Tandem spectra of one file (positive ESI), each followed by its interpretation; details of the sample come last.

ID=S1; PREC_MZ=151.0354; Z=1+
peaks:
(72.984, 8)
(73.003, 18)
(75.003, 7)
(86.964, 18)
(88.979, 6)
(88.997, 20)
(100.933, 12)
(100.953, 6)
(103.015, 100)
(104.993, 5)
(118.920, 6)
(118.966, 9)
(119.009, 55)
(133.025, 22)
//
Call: Neutral losses: H2O to 133.025, CH4O to 119.009. Formula candidates: C3H7N2O5+ (score 0.78, explains 49%). Top candidate: [M+H]+ of C3H6N2O5. Under C3H7N2O5+: fragment formulas: 133.025 C3H5N2O4+, 119.009 C2H3N2O4+, 103.015 C2H3N2O3+. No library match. RT 7.4 min.

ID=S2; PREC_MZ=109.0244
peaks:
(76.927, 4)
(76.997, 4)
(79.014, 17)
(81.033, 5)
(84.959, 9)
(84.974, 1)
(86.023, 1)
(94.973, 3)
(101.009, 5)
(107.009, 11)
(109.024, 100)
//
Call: Neutral losses: CH2O to 79.014, CH4O to 76.997. No confident formula. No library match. RT 8.1 min.

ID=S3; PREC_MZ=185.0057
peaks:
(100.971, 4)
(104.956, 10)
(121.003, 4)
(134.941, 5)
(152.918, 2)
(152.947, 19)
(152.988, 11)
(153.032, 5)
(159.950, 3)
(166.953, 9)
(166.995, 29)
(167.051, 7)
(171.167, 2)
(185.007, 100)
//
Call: Likely inorganic or metal-containing ion. This scan alone may not settle the call. Estimated probability 0.76. RT 7.9 min.

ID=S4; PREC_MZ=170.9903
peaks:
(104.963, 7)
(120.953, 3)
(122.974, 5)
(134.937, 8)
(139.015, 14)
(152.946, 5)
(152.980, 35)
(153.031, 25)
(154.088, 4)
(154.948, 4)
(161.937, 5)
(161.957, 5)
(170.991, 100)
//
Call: Neutral losses: H2O to 152.980. The ion is C4H4NaO6+. This scan alone may not settle the call. RT 7.3 min.

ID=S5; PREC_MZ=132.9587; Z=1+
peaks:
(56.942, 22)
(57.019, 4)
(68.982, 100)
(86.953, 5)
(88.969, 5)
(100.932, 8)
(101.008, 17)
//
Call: Likely inorganic or metal-containing ion. Estimated probability 0.80. RT 8.7 min.

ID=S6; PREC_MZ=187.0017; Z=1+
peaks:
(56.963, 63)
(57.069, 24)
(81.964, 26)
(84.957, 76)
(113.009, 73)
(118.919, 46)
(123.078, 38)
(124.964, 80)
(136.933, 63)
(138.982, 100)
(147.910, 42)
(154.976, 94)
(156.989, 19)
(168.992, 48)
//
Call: Likely inorganic or metal-containing ion. This scan alone may not settle the call. Estimated probability 0.76. RT 7.8 min.

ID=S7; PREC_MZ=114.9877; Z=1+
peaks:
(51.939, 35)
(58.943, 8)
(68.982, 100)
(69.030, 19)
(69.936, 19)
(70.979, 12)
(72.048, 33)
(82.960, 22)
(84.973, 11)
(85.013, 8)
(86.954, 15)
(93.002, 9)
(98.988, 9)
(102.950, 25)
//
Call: Likely inorganic or metal-containing ion. This scan alone may not settle the call. Estimated probability 0.71. RT 8.2 min.

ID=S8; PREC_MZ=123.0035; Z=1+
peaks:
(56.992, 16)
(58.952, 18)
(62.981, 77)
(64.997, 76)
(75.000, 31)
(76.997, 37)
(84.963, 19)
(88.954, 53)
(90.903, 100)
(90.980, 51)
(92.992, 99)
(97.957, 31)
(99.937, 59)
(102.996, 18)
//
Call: Likely inorganic or metal-containing ion. This scan alone may not settle the call. Estimated probability 0.67. RT 8.8 min.

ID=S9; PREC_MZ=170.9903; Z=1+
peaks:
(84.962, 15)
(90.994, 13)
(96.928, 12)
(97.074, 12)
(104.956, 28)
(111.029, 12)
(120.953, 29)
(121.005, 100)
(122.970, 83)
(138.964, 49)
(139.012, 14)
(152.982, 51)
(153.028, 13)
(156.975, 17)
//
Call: Likely inorganic or metal-containing ion. Estimated probability 0.80. RT 8.4 min.

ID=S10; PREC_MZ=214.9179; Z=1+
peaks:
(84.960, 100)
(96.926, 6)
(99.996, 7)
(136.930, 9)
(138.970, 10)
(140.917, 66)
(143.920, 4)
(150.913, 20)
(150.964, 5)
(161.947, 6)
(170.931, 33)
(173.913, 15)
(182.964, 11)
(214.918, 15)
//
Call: Likely inorganic or metal-containing ion. Estimated probability 0.80. RT 7.8 min.

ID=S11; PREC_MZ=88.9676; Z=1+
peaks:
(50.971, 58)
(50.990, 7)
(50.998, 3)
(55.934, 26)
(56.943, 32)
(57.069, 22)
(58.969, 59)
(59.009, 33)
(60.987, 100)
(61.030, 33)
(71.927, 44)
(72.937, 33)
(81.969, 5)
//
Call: Likely inorganic or metal-containing ion. Estimated probability 0.80. RT 8.1 min.

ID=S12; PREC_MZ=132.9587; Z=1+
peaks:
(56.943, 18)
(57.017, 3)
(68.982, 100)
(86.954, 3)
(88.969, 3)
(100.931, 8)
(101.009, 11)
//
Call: Likely inorganic or metal-containing ion. Estimated probability 0.80. RT 8.2 min.

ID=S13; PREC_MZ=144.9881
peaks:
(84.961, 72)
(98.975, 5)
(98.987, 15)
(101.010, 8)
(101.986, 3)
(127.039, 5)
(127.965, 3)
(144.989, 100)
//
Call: Likely inorganic or metal-containing ion. Estimated probability 0.80. RT 8.3 min.

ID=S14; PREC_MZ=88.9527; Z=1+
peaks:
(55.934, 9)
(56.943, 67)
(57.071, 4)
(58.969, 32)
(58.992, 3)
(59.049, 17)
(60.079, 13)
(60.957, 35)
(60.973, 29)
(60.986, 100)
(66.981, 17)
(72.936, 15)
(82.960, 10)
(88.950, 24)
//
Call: Likely inorganic or metal-containing ion. This scan alone may not settle the call. Estimated probability 0.72. RT 8.8 min.

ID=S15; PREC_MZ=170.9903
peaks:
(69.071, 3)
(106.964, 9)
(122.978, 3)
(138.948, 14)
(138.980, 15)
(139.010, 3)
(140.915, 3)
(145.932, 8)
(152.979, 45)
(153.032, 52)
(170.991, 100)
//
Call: Probably not a sample metabolite as such: calcium adduct ion, CaC4H7N2OS+. Estimated probability 0.56. RT 7.9 min.

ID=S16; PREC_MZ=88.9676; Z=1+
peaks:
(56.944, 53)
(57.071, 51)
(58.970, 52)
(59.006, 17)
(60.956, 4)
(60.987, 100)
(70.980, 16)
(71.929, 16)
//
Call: Likely inorganic or metal-containing ion. Estimated probability 0.80. RT 8.6 min.

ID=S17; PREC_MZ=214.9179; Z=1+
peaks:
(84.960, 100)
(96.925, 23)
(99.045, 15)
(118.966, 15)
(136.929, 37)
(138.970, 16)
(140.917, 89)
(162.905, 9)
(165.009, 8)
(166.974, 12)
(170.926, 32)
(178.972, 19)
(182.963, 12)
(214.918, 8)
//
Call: Likely inorganic or metal-containing ion. Estimated probability 0.80. RT 8.3 min.

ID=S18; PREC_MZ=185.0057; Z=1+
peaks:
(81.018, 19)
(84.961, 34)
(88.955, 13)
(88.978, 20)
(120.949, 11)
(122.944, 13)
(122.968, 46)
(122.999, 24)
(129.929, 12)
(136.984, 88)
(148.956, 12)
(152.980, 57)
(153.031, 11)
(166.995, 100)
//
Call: Likely inorganic or metal-containing ion. This scan alone may not settle the call. Estimated probability 0.78. RT 7.4 min.

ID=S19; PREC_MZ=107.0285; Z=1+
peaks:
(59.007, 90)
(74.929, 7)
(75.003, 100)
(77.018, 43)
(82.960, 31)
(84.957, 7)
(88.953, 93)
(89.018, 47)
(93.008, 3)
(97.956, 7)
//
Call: Neutral losses: H2O to 89.018, CH2O to 77.018. No confident formula. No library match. RT 8.1 min.

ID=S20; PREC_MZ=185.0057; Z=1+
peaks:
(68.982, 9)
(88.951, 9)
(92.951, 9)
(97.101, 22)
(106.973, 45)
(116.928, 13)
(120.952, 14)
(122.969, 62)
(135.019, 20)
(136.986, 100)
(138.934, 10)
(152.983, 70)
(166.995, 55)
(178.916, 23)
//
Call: Likely inorganic or metal-containing ion. Estimated probability 0.80. RT 8.4 min.

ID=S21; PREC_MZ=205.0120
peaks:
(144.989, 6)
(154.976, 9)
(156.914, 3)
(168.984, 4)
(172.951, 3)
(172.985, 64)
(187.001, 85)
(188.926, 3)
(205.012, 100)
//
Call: Neutral losses: H2O to 187.001, CH4O to 172.985. Formula candidates: C3H10O8P+ (score 0.70, explains 65%); C8H6NaO5+ (score 0.15, explains 56%). Top candidate: [M+H]+ of C3H9O8P. Under C3H10O8P+: assigned ions: 187.001 C3H8O7P+, 172.985 C2H6O7P+, 154.976 C2H4O6P+. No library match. RT 7.8 min.

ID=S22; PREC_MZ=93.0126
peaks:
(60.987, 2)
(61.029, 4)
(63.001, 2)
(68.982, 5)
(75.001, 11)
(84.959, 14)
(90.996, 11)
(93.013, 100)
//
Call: Neutral losses: H2O to 75.001, CH2O to 63.001, CH4O to 60.987. No confident formula. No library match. RT 7.8 min.

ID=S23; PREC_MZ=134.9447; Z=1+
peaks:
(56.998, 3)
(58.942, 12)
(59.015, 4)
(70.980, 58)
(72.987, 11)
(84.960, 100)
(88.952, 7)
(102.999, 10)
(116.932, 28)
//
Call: Likely inorganic or metal-containing ion. Estimated probability 0.80. RT 7.6 min.

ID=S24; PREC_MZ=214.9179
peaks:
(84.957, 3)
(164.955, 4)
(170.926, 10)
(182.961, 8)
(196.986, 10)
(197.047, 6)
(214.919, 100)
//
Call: Likely inorganic or metal-containing ion. This scan alone may not settle the call. Estimated probability 0.75. RT 7.3 min.

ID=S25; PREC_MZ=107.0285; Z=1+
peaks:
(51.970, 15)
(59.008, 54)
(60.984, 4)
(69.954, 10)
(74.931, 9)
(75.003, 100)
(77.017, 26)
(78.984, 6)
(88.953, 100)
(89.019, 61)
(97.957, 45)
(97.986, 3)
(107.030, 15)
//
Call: Neutral losses: CH2O to 77.017, CH4O to 75.003. No confident formula. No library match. RT 7.6 min.

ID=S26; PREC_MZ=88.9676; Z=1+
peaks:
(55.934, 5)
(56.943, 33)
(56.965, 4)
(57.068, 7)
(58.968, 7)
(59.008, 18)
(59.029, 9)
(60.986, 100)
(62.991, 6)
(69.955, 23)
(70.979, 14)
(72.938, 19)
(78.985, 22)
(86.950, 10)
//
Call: Likely inorganic or metal-containing ion. Estimated probability 0.80. RT 7.6 min.

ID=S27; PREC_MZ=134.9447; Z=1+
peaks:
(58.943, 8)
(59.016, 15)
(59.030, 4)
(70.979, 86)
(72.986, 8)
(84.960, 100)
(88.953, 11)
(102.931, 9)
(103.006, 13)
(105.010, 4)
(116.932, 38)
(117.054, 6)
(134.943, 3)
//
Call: Likely inorganic or metal-containing ion. Estimated probability 0.80. RT 8.7 min.

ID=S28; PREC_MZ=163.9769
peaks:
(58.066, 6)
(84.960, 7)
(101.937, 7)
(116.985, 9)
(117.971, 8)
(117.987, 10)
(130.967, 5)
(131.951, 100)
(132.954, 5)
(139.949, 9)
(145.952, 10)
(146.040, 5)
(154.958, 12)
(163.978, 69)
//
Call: Neutral losses: CH4O to 131.951. No confident formula. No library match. RT 8.2 min.

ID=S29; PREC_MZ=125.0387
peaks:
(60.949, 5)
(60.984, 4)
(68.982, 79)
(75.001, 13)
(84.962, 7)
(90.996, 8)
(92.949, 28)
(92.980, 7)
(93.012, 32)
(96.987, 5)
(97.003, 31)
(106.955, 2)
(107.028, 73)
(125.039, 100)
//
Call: Probably not a sample metabolite as such: aluminium adduct ion, AlC2H10O4+. Estimated probability 0.79. RT 8.3 min.

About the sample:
Mass spectrometer: 6545 Q-TOF LC/MS
Run type: blank
Project: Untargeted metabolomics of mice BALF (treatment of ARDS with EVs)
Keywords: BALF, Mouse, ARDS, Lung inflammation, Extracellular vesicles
